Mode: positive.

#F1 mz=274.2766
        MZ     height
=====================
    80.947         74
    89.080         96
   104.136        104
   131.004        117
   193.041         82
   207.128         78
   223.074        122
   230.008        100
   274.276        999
Tentative composition C16H36NO2+. This scan alone may not settle the call. Retention 5.9 min.

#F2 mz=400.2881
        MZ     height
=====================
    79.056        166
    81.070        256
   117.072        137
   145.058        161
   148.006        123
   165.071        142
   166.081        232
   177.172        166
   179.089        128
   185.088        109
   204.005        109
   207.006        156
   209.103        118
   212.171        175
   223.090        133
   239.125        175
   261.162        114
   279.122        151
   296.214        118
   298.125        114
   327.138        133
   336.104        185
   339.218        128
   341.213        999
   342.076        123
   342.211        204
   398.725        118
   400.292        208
Precursor loses C3H9N to 341.213. By mass alone: 79.056 C6H7+. Retention 6.0 min.

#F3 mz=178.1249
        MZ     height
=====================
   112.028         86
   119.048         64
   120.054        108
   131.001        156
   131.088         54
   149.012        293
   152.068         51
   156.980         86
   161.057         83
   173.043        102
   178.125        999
Tentative composition C11H16NO+. This scan alone may not settle the call. Retention 6.0 min.

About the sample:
Source: Mus musculus
MS platform: maXis
Health: obese, CD8KO
Genotype: Cd8a knockout
Antibiotics: none
Material: feces
Strain: C57Bl/6
Treatment: high-fat diet
Method: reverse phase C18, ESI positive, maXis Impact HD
Time: 6 months
Extract: ethanol-water (9:1)
Data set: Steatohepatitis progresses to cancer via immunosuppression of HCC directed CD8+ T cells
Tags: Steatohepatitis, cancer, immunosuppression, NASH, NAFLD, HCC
